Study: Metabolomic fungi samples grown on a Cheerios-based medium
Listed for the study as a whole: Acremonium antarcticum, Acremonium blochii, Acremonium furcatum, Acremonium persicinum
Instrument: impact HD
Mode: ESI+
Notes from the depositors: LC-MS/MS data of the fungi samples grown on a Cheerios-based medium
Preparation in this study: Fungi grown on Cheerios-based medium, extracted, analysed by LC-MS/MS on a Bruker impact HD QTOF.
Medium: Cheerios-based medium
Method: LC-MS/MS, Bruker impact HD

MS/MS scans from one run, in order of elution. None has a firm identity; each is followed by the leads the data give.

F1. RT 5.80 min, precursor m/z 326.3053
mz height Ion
62.0593 160 C2H8NO+
67.0544 120 C5H7+
69.0706 168
79.0571 137
81.0687 143 C6H9+
83.0850 231 C6H11+
93.0695 99 C7H9+
95.0844 335 C7H11+
97.1008 230 C7H13+
107.0858 194 C8H11+
109.0655 106
109.1002 272 C8H13+
121.1004 339 C9H13+
123.0791 340 C8H11O+
125.0963 86 C8H13O+
133.0982 82
135.1155 194 C10H15+
137.0551 89
137.0929 91
149.1323 138 C11H17+
151.1460 92
161.1302 88
179.0687 93
247.2431 120
308.2936 999 C20H38NO+
309.2811 793
310.2902 131
326.3064 222 C20H40NO2+ precursor
ID: C20H40NO2+; most likely C20H39NO2 as [M+H]+. No structure assigned.

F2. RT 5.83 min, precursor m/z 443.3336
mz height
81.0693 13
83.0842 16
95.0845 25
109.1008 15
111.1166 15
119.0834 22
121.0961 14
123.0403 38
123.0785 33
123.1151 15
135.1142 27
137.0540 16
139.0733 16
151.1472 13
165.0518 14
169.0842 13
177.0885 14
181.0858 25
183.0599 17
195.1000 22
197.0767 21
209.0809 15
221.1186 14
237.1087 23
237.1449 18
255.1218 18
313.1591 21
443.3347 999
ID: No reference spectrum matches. Formula: undetermined. Small ions: 151.1472 C11H19+, 121.0961 C4H13N2O2+, 111.1166 C8H15+, 109.1008 C8H13+, 95.0845 C7H11+, 81.0693 C6H9+.

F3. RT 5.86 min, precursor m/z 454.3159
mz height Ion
107.0492 48 C7H7O+
136.0749 182 C8H10NO+
148.1112 39
149.0952 387 C10H13O+
150.0988 55
151.1112 96 C10H15O+
154.0855 39
167.1056 41 C10H15O2+
176.1062 347 C11H14NO+
177.0913 35
177.1087 45
178.1223 329 C11H16NO+
179.1255 56
194.1165 65 C11H16NO2+
195.1013 22
204.1016 245 C12H14NO2+
205.1041 32
206.0814 47
222.1119 294 C12H16NO3+
223.1150 38
232.0984 56
240.1226 44 C12H18NO4+
248.0897 49 C13H14NO4+
250.1073 999
251.1101 152
268.1173 37
ID: Ion formula probably C25H44NO6+. Another ion of the same compound would help confirm this.

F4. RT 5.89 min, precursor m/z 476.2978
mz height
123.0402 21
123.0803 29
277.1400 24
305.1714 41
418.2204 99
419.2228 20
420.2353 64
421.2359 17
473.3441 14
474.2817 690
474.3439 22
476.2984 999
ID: Ion formula probably C25H43NNaO6+. This scan alone may not settle the call.

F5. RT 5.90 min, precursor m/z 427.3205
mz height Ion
83.0855 31
107.0846 32
133.1004 25
135.1152 25
163.1478 79 C12H19+
173.0954 26
187.1112 58 C13H15O+
191.1074 31
225.1271 50 C16H17O+
227.1429 83 C16H19O+
245.1534 51 C16H21O2+
251.1427 43
265.1591 33
267.1743 127 C19H23O+
268.1768 27
283.1700 48
284.1768 237 C19H24O2+•
285.1848 999 C19H25O2+
286.1887 194
287.1918 28
298.1929 31
299.2016 42
325.2176 30
339.2319 43 C23H31O2+
391.3008 56
409.3106 590
410.3138 203
411.3192 33
ID: C28H43O3+; most likely C28H42O3 as [M+H]+. No structure assigned. Likely class: Steroids and steroid derivatives.
Candidates for C28H42O3 [M+H]+, with the chance of each: 0.06 3beta,14beta-dihydroxyergosta-5,8,22-trien-7-one, CC(C)C(C)C=CC(C)C1CCC2(O)C3=C(CCC12C)C1(C)CCC(O)CC1=CC3=O | 0.05 CC(C)C(C)C=CC(C)C1CC(O)C2C3=C(CCC12C)C1(C)CCC(O)CC1=CC3=O (in silico) | 0.03 CC(C)C(C)C=CC(C)C1(O)CCC2C3=C(CCC21C)C1(C)CCC(O)CC1=CC3=O (in silico) | 0.86 none of these

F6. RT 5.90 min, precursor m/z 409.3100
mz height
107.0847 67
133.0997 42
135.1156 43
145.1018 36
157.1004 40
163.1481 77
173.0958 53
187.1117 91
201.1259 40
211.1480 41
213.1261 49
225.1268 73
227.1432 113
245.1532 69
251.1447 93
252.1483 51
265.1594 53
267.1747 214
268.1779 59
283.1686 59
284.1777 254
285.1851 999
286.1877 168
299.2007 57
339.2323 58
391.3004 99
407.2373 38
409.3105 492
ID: C28H41O2+; most likely C28H40O2 as [M+H]+. No structure assigned.

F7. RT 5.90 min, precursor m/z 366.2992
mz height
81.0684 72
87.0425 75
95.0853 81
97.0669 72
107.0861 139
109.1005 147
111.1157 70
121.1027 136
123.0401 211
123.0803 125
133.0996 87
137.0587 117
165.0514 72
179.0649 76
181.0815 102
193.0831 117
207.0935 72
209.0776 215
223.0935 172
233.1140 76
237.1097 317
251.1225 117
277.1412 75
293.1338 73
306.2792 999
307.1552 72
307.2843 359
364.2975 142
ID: The ion is C22H40NO3+.

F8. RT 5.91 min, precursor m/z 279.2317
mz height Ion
67.0531 123 C5H7+
79.0541 106 C6H7+
81.0688 835 C6H9+
82.0730 98
83.0847 56 C6H11+
93.0697 144 C7H9+
95.0845 999 C7H11+
105.0699 82 C8H9+
107.0856 74 C8H11+
109.1000 390 C8H13+
119.0853 79 C9H11+
121.1004 74 C9H13+
123.0785 101
131.0865 167
133.0985 75
135.0782 58
135.1164 101 C10H15+
145.1004 88 C11H13+
147.0657 65
147.1153 122 C11H15+
149.1315 138 C11H17+
161.1338 84
187.1474 54
191.1037 88
221.1118 71
223.0895 56
225.1023 87
277.1414 86
ID: Likely the lipid FA 18:3 (C18H30O2, [M+H]+).

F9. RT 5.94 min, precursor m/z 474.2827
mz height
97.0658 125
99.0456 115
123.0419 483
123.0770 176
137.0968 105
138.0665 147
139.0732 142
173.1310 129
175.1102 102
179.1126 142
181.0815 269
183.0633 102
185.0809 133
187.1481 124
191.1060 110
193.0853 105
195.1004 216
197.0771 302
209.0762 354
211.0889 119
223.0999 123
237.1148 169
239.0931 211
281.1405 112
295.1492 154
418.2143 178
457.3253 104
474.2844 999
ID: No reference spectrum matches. Formula: undetermined.

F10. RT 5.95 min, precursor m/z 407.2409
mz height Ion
107.0854 25 C8H11+
121.0617 21 C6H10NaO+
121.1006 30 C9H13+
133.1009 25 C10H13+
145.0983 29
157.0983 20
163.1498 21
173.0955 29 C12H13O+
181.1034 19
187.1115 38 C13H15O+
207.1155 23 C16H15+
209.1329 20
223.1479 22 C17H19+
225.1301 25
227.1429 41
239.1460 20
247.1516 24
251.1429 34 C18H19O+
253.1589 19
265.1546 23
267.1723 65 C19H23O+
284.1786 37
285.1841 184 C19H25O2+
286.1845 23
307.2033 26
351.1835 29
391.2958 26
407.2405 999 C21H36NaO6+ precursor
ID: Ion formula probably C21H36NaO6+. This scan alone may not settle the call.

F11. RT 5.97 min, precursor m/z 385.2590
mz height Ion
97.0648 84 C6H9O+
107.0493 87 C7H7O+
109.0647 857 C7H9O+
109.1015 83 C8H13+
113.0590 77 C6H9O2+
121.0609 152
123.0424 202
123.0775 108
125.0582 103
135.0442 96 C8H7O2+
137.0584 242 C8H9O2+
153.0548 248 C8H9O3+
163.0746 135 C10H11O2+
164.0797 83
171.0667 88
171.1199 71
179.1055 129 C11H15O2+
181.0484 999 C9H9O4+
181.0803 166
183.0622 128
185.1332 78
195.1009 83 C11H15O3+
197.0775 121
209.0775 74
237.1068 75
237.1674 110
255.1216 335 C13H19O5+
368.2609 76
ID: C21H37O6+; most likely C21H36O6 as [M+H]+. No structure assigned.
Candidates for C21H36O6 [M+H]+, with the chance of each: 0.11 tributyl cyclohexane-1,2,3-tricarboxylate, CCCCOC(=O)C1CCCC(C(=O)OCCCC)C1C(=O)OCCCC | 0.07 tributyl cyclohexane-1,2,4-tricarboxylate, CCCCOC(=O)C1CCC(C(=O)OCCCC)C(C(=O)OCCCC)C1 | 0.04 tributyl cyclohexane-1,3,5-tricarboxylate, CCCCOC(=O)C1CC(C(=O)OCCCC)CC(C(=O)OCCCC)C1 | 0.03 tris(2-methylpropyl) cyclohexane-1,2,3-tricarboxylate, CC(C)COC(=O)C1CCCC(C(=O)OCC(C)C)C1C(=O)OCC(C)C | 0.75 none of these

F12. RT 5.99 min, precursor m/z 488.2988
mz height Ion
95.0856 16 C7H11+
97.0627 8 C4H10NaO+
109.0644 12 C7H9O+
111.0434 7 C6H7O2+
111.0798 8 C7H11O+
123.0421 15
123.0788 13
123.1176 11
135.0809 7
137.0571 11 C6H10NaO2+
139.0759 10
151.1447 7
163.0681 7
179.1048 7
181.0815 7
197.0819 11 C13H11NO+•
209.0791 14 C11H13O4+
227.0691 12 C14H11O3+
251.0857 7
264.1237 11
283.1103 7
295.1514 8 C14H24NaO5+
431.3575 17
432.2347 97 C22H35NNaO6+
432.3493 10
433.2390 41
434.2534 35
488.2991 999 C26H43NNaO6+ precursor
ID: Ion formula probably C26H43NNaO6+.

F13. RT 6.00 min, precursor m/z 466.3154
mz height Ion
107.0494 128 C7H7O+
121.0635 161 C8H9O+
123.0800 103 C8H11O+
133.1003 137 C10H13+
150.0901 143 C9H12NO+
160.1114 141 C11H14N+
161.0945 115 C11H13O+
162.1265 95 C11H16N+
163.1114 662 C11H15O+
168.0997 105
188.1075 162
190.1226 869 C12H16NO+
191.1257 173
192.1367 317 C12H18NO+
193.0835 127
208.1336 148
209.1158 106 C12H17O3+
216.0979 134
218.1177 295
220.0967 162 C12H14NO3+
221.1108 95
236.1304 263
237.1128 116
262.1065 264
264.1234 999
265.1274 122
277.1420 99 C16H21O4+
463.2729 95
ID: Ion formula probably C26H44NO6+. This scan alone may not settle the call.

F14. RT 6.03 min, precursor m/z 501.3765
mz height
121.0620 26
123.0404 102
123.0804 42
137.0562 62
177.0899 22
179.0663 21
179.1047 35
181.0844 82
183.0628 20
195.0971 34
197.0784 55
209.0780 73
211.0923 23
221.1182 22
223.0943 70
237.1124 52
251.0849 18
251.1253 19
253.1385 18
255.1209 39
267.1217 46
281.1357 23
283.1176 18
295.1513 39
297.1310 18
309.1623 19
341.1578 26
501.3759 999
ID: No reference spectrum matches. Formula: undetermined. Small ions: 123.0804 C8H11O+.

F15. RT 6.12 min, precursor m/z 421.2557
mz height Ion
95.0852 79 C7H11+
97.0644 123 C6H9O+
109.1000 156 C8H13+
123.0415 76
123.0813 89
123.1175 69
125.0584 224 C7H9O2+
135.0419 175 C6H8NaO2+
153.0546 999 C8H9O3+
154.0587 85
171.0650 809 C8H11O4+
193.0859 101 C11H13O3+
205.1172 83
223.0946 101
227.1288 84
235.0961 88
241.1563 76 C15H22NaO+
247.1527 105 C12H23O5+
249.1656 72
265.1553 74
293.1376 78
301.1463 92
309.1324 192
361.2358 253 C22H33O4+
363.1741 94
419.1685 70
419.3125 191
421.2550 973 C22H38NaO6+ precursor
ID: Ion formula probably C22H38NaO6+.
